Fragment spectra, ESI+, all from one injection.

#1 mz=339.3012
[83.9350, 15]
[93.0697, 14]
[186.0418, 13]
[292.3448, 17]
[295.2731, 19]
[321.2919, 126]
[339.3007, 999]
Losses from the precursor: H2O to 321.2919. Low-mass fragments fit 93.0697 C7H9+. Observed at 5.6 min.

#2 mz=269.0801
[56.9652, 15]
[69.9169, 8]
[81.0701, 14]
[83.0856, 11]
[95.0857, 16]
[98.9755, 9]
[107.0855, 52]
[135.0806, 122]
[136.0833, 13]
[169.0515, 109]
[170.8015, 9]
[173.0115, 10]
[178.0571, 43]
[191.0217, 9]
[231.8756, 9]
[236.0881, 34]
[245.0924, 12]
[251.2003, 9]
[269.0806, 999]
Formula candidates: C11H14ClN4O2+ (51% of fragment height). Low-mass fragments fit 135.0806 C9H11O+, 107.0855 C8H11+, 95.0857 C7H11+, 83.0856 C6H11+, 81.0701 C6H9+. Observed at 5.5 min.

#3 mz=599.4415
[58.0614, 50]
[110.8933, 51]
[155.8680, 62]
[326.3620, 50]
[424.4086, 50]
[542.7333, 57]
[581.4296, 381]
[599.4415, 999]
Tentative composition C36H59N2O5+. Estimated probability 0.71. Observed at 5.9 min.
Annotated peaks: 581.4296 C36H57N2O4+ (H2O lost); 599.4415 C36H59N2O5+ precursor

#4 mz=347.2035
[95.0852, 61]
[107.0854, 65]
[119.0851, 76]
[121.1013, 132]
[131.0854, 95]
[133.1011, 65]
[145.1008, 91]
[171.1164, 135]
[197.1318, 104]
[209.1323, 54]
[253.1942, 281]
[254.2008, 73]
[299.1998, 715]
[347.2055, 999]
Formula candidates: C21H31O2S+ (94% of fragment height). If C21H31O2S+: fragment formulas: 299.1998 C20H27O2+, 253.1942 C19H25+, 209.1323 C16H17+, 197.1318 C15H17+, 171.1164 C13H15+, 145.1008 C11H13+, 133.1011 C10H13+, 131.0854 C10H11+, 121.1013 C9H13+, 119.0851 C9H11+, 107.0854 C8H11+, 95.0852 C7H11+. Losses from the precursor: CH4S to 299.1998. Observed at 5.8 min.

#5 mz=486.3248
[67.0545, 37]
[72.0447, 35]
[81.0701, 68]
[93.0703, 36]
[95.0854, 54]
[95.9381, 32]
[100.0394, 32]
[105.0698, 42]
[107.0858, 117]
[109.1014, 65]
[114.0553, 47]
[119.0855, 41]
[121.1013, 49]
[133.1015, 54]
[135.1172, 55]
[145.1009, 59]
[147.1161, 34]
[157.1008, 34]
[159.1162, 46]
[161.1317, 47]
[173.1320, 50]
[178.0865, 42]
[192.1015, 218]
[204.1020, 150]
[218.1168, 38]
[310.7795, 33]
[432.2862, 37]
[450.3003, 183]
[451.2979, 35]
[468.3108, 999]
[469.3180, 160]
Low-mass fragments fit 145.1009 C11H13+, 135.1172 C10H15+, 133.1015 C10H13+, 109.1014 C8H13+, 107.0858 C8H11+, 95.0854 C7H11+, 81.0701 C6H9+. Observed at 5.6 min.

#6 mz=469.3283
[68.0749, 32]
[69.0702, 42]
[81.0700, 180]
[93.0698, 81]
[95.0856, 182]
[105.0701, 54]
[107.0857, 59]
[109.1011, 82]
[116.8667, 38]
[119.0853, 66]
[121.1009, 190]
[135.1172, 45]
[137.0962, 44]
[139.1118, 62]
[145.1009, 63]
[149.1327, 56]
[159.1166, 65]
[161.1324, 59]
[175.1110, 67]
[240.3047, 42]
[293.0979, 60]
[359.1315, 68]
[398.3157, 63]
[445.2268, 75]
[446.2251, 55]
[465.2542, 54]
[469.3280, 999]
Tentative composition C28H46NaO4+. Estimated probability 0.57. Observed at 5.5 min.
Annotated peaks: 69.0702 C5H9+; 81.0700 C6H9+; 93.0698 C7H9+; 95.0856 C7H11+; 105.0701 C8H9+; 107.0857 C8H11+; 109.1011 C8H13+; 119.0853 C9H11+; 121.1009 C9H13+; 135.1172 C10H15+; 137.0962 C9H13O+; 139.1118 C9H15O+; 145.1009 C11H13+; 149.1327 C11H17+; 159.1166 C12H15+; 161.1324 C12H17+; 175.1110 C12H15O+; 398.3157 C25H43NaO2+•; 469.3280 C28H46NaO4+ precursor

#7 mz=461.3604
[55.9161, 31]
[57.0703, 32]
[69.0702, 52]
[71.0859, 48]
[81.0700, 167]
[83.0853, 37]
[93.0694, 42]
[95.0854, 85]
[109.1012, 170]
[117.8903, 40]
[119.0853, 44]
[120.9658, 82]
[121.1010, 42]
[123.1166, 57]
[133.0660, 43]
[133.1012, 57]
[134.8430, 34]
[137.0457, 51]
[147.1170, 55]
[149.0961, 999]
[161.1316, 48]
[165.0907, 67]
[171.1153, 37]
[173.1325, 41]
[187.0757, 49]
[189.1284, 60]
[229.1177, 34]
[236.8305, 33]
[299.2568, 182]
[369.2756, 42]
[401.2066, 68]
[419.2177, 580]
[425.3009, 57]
Low-mass fragments fit 149.0961 C10H13O+, 147.1170 C11H15+, 137.0457 C5H5N4O+, 133.1012 C10H13+, 123.1166 C9H15+, 109.1012 C8H13+, 95.0854 C7H11+, 81.0700 C6H9+, 69.0702 C5H9+. Observed at 5.8 min.

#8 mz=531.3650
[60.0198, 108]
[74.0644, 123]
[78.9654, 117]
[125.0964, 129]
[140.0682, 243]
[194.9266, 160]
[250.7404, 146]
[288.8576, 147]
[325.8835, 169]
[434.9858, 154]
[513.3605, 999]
Tentative composition C30H52NaO6+. Observed at 5.6 min.

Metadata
Sample origin: Rattus norvegicus
Mass spectrometer: maXis
Preparation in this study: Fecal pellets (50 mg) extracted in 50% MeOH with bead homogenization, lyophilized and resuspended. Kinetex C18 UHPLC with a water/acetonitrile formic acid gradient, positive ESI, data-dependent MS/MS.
Material: feces
Method: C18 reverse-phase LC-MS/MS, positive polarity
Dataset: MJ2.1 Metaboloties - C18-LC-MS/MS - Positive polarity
Keywords: MJ2.1 metabolites
